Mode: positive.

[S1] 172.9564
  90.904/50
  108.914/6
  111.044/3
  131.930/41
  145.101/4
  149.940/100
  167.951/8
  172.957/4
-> Reads as inorganic or metal-containing ion. Retention time: 3.8 min.

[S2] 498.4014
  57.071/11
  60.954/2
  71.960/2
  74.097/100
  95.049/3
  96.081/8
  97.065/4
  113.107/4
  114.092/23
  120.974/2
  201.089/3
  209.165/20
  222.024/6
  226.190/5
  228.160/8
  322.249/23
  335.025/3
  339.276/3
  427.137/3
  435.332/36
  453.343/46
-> By mass alone: 114.092 C6H12NO+, 96.081 C6H10N+, 74.097 C4H12N+, 57.071 C4H9+. Formula: undetermined. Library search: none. Retention time: 3.8 min.

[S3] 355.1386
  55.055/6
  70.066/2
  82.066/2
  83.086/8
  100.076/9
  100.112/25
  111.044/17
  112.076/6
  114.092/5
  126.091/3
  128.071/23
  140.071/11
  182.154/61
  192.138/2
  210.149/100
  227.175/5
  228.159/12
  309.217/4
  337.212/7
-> Ion formula probably C17H23O8+. A better scan would help confirm this. Some main peaks are unassigned, so the spectrum may be mixed. Retention time: 3.9 min.

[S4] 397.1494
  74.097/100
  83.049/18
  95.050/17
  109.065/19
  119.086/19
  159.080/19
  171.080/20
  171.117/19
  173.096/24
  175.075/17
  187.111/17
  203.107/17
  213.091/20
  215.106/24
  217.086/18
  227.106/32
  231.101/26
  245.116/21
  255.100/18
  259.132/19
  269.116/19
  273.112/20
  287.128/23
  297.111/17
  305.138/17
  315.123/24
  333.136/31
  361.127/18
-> Ion formula C19H25O9+; adduct and structure open. A better scan would help confirm this. Retention time: 3.8 min.

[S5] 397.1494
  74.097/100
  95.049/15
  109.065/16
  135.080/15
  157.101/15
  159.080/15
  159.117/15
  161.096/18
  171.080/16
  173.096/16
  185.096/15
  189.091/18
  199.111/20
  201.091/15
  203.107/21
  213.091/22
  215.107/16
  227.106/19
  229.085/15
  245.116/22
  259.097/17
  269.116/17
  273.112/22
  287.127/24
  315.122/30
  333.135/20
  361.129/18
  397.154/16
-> Likely formula C19H24O9 ([M+H]+, ion C19H25O9+). Retention time: 3.7 min.
Assigned peaks: 95.049 = C6H7O+ | 109.065 = C7H9O+ | 135.080 = C9H11O+ | 157.101 = C12H13+ | 159.080 = C11H11O+ | 159.117 = C12H15+ | 161.096 = C11H13O+ | 171.080 = C12H11O+ | 173.096 = C12H13O+ | 185.096 = C13H13O+ | 189.091 = C12H13O2+ | 201.091 = C13H13O2+ | 203.107 = C13H15O2+ | 213.091 = C14H13O2+ | 215.107 = C14H15O2+ | 259.097 = C15H15O4+ | 273.112 = C16H17O4+ | 333.135 = C18H21O6+ (loss of CH2O2 + H2O) | 361.129 = C19H21O7+ (loss of 2 H2O) | 397.154 = C19H25O9+ precursor

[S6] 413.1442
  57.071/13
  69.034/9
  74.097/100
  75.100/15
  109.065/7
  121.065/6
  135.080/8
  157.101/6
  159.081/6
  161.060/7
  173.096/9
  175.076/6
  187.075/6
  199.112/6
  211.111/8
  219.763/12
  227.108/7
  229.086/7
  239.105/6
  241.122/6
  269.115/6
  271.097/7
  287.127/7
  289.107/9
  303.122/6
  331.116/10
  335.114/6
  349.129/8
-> Ion formula probably C19H25O10+. Some main peaks are unassigned, so the spectrum may be mixed. Retention time: 3.7 min.

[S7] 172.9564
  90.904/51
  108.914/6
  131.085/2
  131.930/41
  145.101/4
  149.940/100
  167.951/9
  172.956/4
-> Reads as inorganic or metal-containing ion. Retention time: 3.7 min.

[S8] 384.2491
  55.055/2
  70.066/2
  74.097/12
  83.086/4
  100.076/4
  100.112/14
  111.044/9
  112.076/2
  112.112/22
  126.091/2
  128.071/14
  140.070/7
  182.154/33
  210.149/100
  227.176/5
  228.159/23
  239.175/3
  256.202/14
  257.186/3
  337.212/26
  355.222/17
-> Ion formula probably C19H34N3O5+. Retention time: 3.7 min.
Assigned peaks: 74.097 = C4H12N+ | 100.112 = C6H14N+ | 111.044 = C6H7O2+ | 112.112 = C7H14N+ | 128.071 = C6H10NO2+ | 140.070 = C7H10NO2+ | 182.154 = C11H20NO+ | 210.149 = C12H20NO2+ | 227.176 = C12H23N2O2+ | 228.159 = C12H22NO3+ | 256.202 = C13H26N3O2+ | 337.212 = C18H29N2O4+ (loss of CH5NO)

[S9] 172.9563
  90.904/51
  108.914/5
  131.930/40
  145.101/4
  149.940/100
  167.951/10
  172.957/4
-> Reads as inorganic or metal-containing ion. Retention time: 3.9 min.

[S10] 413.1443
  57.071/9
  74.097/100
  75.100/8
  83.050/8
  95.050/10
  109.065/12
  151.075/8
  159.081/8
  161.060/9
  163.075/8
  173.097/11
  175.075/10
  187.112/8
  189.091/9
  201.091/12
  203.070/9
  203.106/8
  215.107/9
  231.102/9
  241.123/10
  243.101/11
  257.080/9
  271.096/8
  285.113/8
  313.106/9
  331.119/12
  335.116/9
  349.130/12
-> Ion formula probably C19H25O10+. Some main peaks are unassigned, so the spectrum may be mixed. Retention time: 3.5 min.

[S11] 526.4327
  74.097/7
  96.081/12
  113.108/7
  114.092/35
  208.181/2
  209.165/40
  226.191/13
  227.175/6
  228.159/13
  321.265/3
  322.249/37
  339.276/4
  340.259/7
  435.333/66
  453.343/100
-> By mass alone: 114.092 C6H12NO+, 113.108 C6H13N2+, 96.081 C6H10N+, 74.097 C4H12N+. Formula: undetermined. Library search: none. Retention time: 3.8 min.

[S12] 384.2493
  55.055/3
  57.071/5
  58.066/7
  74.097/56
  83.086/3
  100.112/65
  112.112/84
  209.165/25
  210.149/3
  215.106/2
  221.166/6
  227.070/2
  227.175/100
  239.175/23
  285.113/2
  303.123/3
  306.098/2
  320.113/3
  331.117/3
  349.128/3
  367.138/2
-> Ion formula probably C19H34N3O5+. A better scan would help confirm this. Retention time: 3.5 min.
Assigned peaks: 57.071 = C4H9+ | 58.066 = C3H8N+ | 74.097 = C4H12N+ | 100.112 = C6H14N+ | 112.112 = C7H14N+ | 209.165 = C12H21N2O+ | 221.166 = C13H21N2O+ | 227.175 = C12H23N2O2+ | 239.175 = C13H23N2O2+

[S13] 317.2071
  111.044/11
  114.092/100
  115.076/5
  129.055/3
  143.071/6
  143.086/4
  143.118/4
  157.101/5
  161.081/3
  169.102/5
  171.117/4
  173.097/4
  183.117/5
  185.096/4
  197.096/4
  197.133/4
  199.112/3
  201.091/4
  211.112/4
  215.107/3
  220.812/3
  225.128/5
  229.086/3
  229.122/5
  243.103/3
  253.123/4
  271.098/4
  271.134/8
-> Ion formula probably C15H29N2O5+. This ion alone may not settle the call. Retention time: 3.8 min.
Assigned peaks: 111.044 = C6H7O2+ | 114.092 = C6H12NO+ | 115.076 = C6H11O2+ | 143.071 = C7H11O3+ | 143.086 = C11H11+ | 157.101 = C12H13+ | 169.102 = C13H13+ | 171.117 = C13H15+ | 183.117 = C14H15+ | 185.096 = C13H13O+

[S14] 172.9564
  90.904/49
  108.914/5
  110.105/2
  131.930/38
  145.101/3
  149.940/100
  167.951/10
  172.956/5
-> Reads as inorganic or metal-containing ion. Retention time: 3.5 min.

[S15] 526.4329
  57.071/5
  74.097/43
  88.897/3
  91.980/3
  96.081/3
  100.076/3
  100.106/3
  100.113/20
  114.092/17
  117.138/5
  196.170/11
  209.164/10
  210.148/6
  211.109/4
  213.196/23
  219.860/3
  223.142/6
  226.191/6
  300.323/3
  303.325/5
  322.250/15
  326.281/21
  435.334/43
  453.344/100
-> By mass alone: 114.092 C6H12NO+, 100.113 C6H14N+, 74.097 C4H12N+. Formula: undetermined. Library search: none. Retention time: 4.0 min.

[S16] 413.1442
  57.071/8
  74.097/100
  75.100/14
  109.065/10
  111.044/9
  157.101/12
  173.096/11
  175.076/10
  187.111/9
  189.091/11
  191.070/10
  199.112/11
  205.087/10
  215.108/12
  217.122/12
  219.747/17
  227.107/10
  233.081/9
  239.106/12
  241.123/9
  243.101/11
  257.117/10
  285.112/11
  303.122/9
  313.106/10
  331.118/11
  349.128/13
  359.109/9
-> Ion formula probably C19H25O10+. Retention time: 3.8 min.

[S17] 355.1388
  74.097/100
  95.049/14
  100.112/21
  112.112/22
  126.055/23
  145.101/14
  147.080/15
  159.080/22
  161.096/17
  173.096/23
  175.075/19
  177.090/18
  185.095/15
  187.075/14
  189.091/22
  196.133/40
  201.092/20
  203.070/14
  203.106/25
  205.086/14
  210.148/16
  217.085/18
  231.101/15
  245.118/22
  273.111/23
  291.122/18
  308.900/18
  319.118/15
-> Likely formula C17H22O8 ([M+H]+, ion C17H23O8+). A better scan would help confirm this. Retention time: 3.6 min.
Assigned peaks: 95.049 = C6H7O+ | 145.101 = C11H13+ | 147.080 = C10H11O+ | 159.080 = C11H11O+ | 161.096 = C11H13O+ | 173.096 = C12H13O+ | 187.075 = C12H11O2+ | 189.091 = C12H13O2+ | 201.092 = C13H13O2+ | 203.070 = C12H11O3+ | 203.106 = C13H15O2+ | 205.086 = C12H13O3+ | 245.118 = C15H17O3+ | 319.118 = C17H19O6+ (loss of 2 H2O)

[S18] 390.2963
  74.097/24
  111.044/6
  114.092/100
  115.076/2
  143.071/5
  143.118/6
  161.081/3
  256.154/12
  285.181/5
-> Ion formula probably C19H40N3O5+. This ion alone may not settle the call. Retention time: 3.8 min.
Assigned peaks: 74.097 = C4H12N+ | 111.044 = C6H7O2+ | 114.092 = C6H12NO+ | 143.071 = C7H11O3+ | 143.118 = C7H15N2O+

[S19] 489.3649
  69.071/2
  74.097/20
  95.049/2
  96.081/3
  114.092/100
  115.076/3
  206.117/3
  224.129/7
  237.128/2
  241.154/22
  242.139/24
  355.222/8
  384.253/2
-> By mass alone: 114.092 C6H12NO+, 74.097 C4H12N+. Ranked ion formulas (unconfirmed): C24H49N4O6+ (71% of fragment height). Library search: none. Retention time: 3.7 min.

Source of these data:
Source given for the study: environmental samples
MS platform: Q Exactive
Study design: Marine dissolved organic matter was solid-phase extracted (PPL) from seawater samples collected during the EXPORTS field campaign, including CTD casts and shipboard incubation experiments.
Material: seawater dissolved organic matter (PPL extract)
Setting: shipboard incubation experiment
Method: LC-MS/MS positive mode, Q Exactive
Dataset: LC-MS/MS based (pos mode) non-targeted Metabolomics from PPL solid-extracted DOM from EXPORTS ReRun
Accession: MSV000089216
